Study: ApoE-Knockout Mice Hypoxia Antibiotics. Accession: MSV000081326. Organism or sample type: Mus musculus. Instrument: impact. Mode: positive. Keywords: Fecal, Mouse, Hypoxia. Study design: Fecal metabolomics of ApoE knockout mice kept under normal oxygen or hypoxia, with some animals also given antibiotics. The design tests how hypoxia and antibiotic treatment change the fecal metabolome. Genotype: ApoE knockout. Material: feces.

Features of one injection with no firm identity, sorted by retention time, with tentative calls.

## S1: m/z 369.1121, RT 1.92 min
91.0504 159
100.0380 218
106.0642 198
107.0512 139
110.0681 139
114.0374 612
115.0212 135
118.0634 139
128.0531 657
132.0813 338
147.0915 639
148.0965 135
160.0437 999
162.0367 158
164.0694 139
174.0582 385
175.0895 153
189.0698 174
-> Tentatively CC1(C)SC(C(NC(=O)C(O)c2ccccc2)C(=O)O)NC1C(=O)O (C16H20N2O6S, [M+H]+).
Chance of each structure for C16H20N2O6S [M+H]+: CC1(C)SC(C(NC(=O)C(O)c2ccccc2)C(=O)O)NC1C(=O)O 59% | Penicilloic V Acid, CC1(C)SC(C(NC(=O)COc2ccccc2)C(=O)O)NC1C(=O)O 3% | none of these 38%
Peak assignments: 175.0895 C7H15N2OS+ | 174.0582 C7H12NO2S+ | 164.0694 C9H10NO2+ | 162.0367 C9H8NS+ | 160.0437 C6H10NO2S+ | 147.0915 C9H11N2+ | 132.0813 C9H10N+ | 128.0531 C6H10NS+ | 115.0212 C5H7OS+ | 114.0374 C5H8NS+ | 107.0512 C4H11OS+ | 106.0642 C7H8N+ | 100.0380 C4H6NO2+ | 91.0504 C2H7N2O2+

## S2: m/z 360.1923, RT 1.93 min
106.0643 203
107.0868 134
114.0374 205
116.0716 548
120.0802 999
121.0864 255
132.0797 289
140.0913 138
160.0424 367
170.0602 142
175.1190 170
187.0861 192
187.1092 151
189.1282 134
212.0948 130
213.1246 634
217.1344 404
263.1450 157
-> Likely formula C19H25N3O4 ([M+H]+, ion C19H26N3O4+). A better scan would help confirm this.
Chance of each structure for C19H25N3O4 [M+H]+: Phe-Pro-Pro, NC(Cc1ccccc1)C(=O)N1CCCC1C(=O)N1CCCC1C(=O)O 25% | Pro-Phe-Pro, O=C(NC(Cc1ccccc1)C(=O)N1CCCC1C(=O)O)C1CCCN1 6% | none of these 69%
Peak assignments: 217.1344 C13H17N2O+ | 213.1246 C10H17N2O3+ | 189.1282 C13H17O+ | 187.1092 C8H15N2O3+ | 187.0861 C11H11N2O+ | 170.0602 C11H8NO+ | 132.0797 C9H10N+ | 120.0802 C8H10N+ | 116.0716 C5H10NO2+ | 107.0868 C8H11+ | 106.0643 C7H8N+

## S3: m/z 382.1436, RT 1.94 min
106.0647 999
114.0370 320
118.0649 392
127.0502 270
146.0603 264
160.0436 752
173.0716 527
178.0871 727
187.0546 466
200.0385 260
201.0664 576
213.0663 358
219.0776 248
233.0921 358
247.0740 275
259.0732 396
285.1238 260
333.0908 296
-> Likely formula C17H23N3O5S ([M+H]+, ion C17H24N3O5S+). Likely class: Carboxylic acids and derivatives. A better scan would help confirm this.
Peak assignments: 333.0908 C16H17N2O4S+ (loss of CH7NO) | 285.1238 C16H17N2O3+ (loss of CH7NO2S) | 247.0740 C9H15N2O4S+ | 233.0921 C12H13N2O3+ | 219.0776 C11H11N2O3+ | 213.0663 C12H9N2O2+ | 201.0664 C11H9N2O2+ | 200.0385 C8H10NO3S+ | 178.0871 C10H12NO2+ | 173.0716 C10H9N2O+ | 160.0436 C6H10NO2S+ | 146.0603 C9H8NO+ | 127.0502 C5H7N2O2+ | 118.0649 C8H8N+ | 114.0370 C5H8NS+ | 106.0647 C7H8N+

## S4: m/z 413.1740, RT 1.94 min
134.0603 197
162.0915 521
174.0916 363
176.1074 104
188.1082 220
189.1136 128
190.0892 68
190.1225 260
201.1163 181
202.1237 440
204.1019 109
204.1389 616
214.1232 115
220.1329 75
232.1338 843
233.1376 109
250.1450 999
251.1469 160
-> Best ion formula, uncertain: C19H29N2O6S+. A better scan would help confirm this.
Peak assignments: 250.1450 C14H20NO3+ | 232.1338 C14H18NO2+ | 220.1329 C13H18NO2+ | 214.1232 C14H16NO+ | 204.1389 C13H18NO+ | 204.1019 C12H14NO2+ | 202.1237 C13H16NO+ | 190.1225 C12H16NO+ | 190.0892 C8H16NO2S+ | 189.1136 C9H17O4+ | 188.1082 C12H14NO+ | 176.1074 C11H14NO+ | 174.0916 C11H12NO+ | 162.0915 C10H12NO+ | 134.0603 C8H8NO+

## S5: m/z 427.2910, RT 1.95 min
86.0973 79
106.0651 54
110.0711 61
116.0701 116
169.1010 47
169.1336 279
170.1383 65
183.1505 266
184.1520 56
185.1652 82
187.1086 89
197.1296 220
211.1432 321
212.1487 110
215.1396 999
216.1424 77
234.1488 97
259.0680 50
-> Likely formula C21H38N4O5 ([M+H]+, ion C21H39N4O5+). Likely class: Polypeptides.
Chance of each structure for C21H38N4O5 [M+H]+: CC(C)CC(NC(=O)C(N)C(C)C)C(=O)N1CCCC1C(=O)NC(C(=O)O)C(C)C 23% | CCC(C)C(NC(=O)C(N)C(C)C)C(=O)N1CCCC1C(=O)NC(C(=O)O)C(C)C (in silico) 9% | none of these 68%
Peak assignments: 234.1488 C14H20NO2+ | 215.1396 C10H19N2O3+ | 211.1432 C11H19N2O2+ | 197.1296 C10H17N2O2+ | 187.1086 C8H15N2O3+ | 185.1652 C10H21N2O+ | 183.1505 C10H19N2O+ | 169.1336 C9H17N2O+ | 169.1010 C13H13+ | 116.0701 C5H10NO2+ | 110.0711 C5H8N3+ | 106.0651 C7H8N+ | 86.0973 C5H12N+

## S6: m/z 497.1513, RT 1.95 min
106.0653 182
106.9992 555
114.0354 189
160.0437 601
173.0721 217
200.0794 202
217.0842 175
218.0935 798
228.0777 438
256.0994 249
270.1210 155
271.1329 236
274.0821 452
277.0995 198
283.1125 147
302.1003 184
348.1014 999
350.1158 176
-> Low-mass fragments fit 106.0653 C7H8N+. No formula scored well. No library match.

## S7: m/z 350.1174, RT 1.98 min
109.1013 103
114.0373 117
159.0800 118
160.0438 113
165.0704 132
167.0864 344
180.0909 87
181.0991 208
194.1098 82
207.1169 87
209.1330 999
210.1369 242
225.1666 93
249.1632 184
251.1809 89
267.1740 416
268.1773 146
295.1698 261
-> Composition C16H20N3O4S+; not identified further. A better scan would help confirm this. Some main peaks are unassigned, so the spectrum may be mixed.

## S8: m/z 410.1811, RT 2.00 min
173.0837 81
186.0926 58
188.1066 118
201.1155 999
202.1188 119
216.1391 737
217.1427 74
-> Best ion formula, uncertain: C20H28NO8+. A better scan would help confirm this.
Peak assignments: 216.1391 C14H18NO+ | 188.1066 C12H14NO+ | 186.0926 C12H12NO+

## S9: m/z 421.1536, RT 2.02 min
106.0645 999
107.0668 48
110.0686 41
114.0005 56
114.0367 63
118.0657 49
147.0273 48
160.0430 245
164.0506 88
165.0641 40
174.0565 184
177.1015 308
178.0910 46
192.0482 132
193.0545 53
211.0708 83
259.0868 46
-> Tentatively CC(N)C(=O)NC(C(=O)NC1C(=O)N2C1SC(C)(C)C2C(=O)O)c1ccccc1 or a related isomer (C19H24N4O5S, [M+H]+). Likely class: Peptidomimetics.
Chance of each structure for C19H24N4O5S [M+H]+: CC(N)C(=O)NC(C(=O)NC1C(=O)N2C1SC(C)(C)C2C(=O)O)c1ccccc1 59% | none of these 41%
Peak assignments: 211.0708 C9H11N2O4+ | 192.0482 C10H10NOS+ | 178.0910 C7H16NO2S+ | 177.1015 C10H13N2O+ | 160.0430 C6H10NO2S+ | 118.0657 C8H8N+ | 114.0367 C5H8NS+ | 114.0005 C4H4NOS+ | 106.0645 C7H8N+

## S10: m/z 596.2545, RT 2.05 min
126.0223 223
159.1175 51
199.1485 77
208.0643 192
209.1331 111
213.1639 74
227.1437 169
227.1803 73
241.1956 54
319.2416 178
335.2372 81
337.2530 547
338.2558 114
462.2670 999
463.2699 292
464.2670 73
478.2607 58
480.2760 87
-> Tentatively 3-Sulfocholyltaurine, CC(CCC(=O)NCCS(=O)(=O)O)C1CCC2C3C(O)CC4CC(OS(=O)(=O)O)CCC4(C)C3CC(O)C12C or a related isomer (C26H45NO10S2, [M+H]+). Likely class: Steroids and steroid derivatives.
Chance of each structure for C26H45NO10S2 [M+H]+: 3-Sulfocholyltaurine, CC(CCC(=O)NCCS(=O)(=O)O)C1CCC2C3C(O)CC4CC(OS(=O)(=O)O)CCC4(C)C3CC(O)C12C 40% | CC(CCC(=O)NCCS(=O)(=O)O)C1CCC2C3C(OS(=O)(=O)O)CC4CC(O)CCC4(C)C3CC(O)C12C 13% | CC(CCC(=O)NCCS(=O)(=O)O)C1CCC2C3C(OS(=O)(=O)O)C(O)C4CC(O)CCC4(C)C3CCC12C 6% | none of these 41%
Peak assignments: 337.2530 C24H33O+ | 335.2372 C24H31O+ | 319.2416 C24H31+ | 241.1956 C18H25+ | 227.1803 C17H23+ | 227.1437 C16H19O+ | 213.1639 C16H21+ | 209.1331 C16H17+ | 208.0643 C7H14NO4S+ | 199.1485 C15H19+ | 159.1175 C12H15+ | 126.0223 C2H8NO3S+

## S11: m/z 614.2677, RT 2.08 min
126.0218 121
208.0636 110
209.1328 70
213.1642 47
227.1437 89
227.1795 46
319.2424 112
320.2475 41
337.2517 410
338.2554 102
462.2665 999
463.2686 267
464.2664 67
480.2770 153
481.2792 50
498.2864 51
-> Best ion formula, uncertain: C26H48NO11S2+. This ion alone may not settle the call.
Peak assignments: 480.2770 C22H42NO10+ | 462.2665 C22H40NO9+ | 337.2517 C24H33O+ | 319.2424 C24H31+ | 227.1795 C17H23+ | 227.1437 C16H19O+ | 213.1642 C16H21+ | 209.1328 C16H17+ | 208.0636 C7H14NO4S+ | 126.0218 C2H8NO3S+

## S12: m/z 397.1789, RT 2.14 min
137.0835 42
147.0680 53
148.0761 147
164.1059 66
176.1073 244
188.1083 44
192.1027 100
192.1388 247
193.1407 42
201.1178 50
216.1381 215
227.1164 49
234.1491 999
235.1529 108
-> Best ion formula, uncertain: C19H29N2O5S+.
Peak assignments: 234.1491 C14H20NO2+ | 227.1164 C14H15N2O+ | 216.1381 C14H18NO+ | 192.1388 C12H18NO+ | 192.1027 C11H14NO2+ | 188.1083 C12H14NO+ | 176.1073 C11H14NO+ | 164.1059 C10H14NO+ | 148.0761 C9H10NO+

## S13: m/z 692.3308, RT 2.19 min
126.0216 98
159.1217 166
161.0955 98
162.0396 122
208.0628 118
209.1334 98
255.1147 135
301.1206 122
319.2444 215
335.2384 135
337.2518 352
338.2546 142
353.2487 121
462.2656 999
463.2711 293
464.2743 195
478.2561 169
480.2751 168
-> Likely formula C32H53NO13S ([M+H]+, ion C32H54NO13S+). Likely class: Steroids and steroid derivatives.
Chance of each structure for C32H53NO13S [M+H]+: CC(CCC(=O)NCCS(=O)(=O)O)C1CCC2C3C(O)CC4CC(OC5OC(C(=O)O)C(O)C(O)C5O)CCC4(C)C3CC(O)C12C (in silico) 19% | none of these 81%
Peak assignments: 337.2518 C24H33O+ | 301.1206 C21H17O2+ | 209.1334 C16H17+ | 208.0628 C7H14NO4S+ | 162.0396 C5H8NO5+ | 161.0955 C11H13O+ | 126.0216 C2H8NO3S+

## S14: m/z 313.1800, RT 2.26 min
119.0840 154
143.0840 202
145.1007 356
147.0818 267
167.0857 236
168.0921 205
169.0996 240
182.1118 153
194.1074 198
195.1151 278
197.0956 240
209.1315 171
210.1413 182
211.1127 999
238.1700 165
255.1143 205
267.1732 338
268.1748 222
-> Likely formula C20H24O3 ([M+H]+, ion C20H25O3+).
Chance of each structure for C20H24O3 [M+H]+: CCc1c(C)ccc2c1C(=O)CC1C3(C)CCCC21COC3=O 26% | C=C(C)c1ccc2c(c1)C(=O)CC1C(C)(C(=O)O)CCCC21C (in silico) 8% | CCc1c(C)ccc2c1C(=O)CC1C3(C)CCCC21OCC3=O 4% | none of these 62%
Peak assignments: 267.1732 C19H23O+ (loss of CH2O2) | 211.1127 C15H15O+ | 209.1315 C16H17+ | 197.0956 C14H13O+ | 167.0857 C13H11+ | 147.0818 C10H11O+ | 145.1007 C11H13+

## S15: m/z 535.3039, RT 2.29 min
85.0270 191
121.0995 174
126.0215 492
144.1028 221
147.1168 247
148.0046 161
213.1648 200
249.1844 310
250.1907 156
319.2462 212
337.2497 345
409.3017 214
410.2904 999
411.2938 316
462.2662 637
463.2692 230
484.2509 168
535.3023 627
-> Likely formula C25H46N2O8S ([M+H]+, ion C25H47N2O8S+).
Chance of each structure for C25H46N2O8S [M+H]+: C[N+](C)(C)CC(CC(=O)[O-])OC(=O)CCCCCCCC=CCCCCCC(=O)NCCS(=O)(=O)O (in silico) 21% | none of these 79%
Peak assignments: 535.3023 C25H47N2O8S+ precursor | 249.1844 C16H25O2+ | 213.1648 C16H21+ | 147.1168 C11H15+ | 144.1028 C7H14NO2+ | 126.0215 C2H8NO3S+
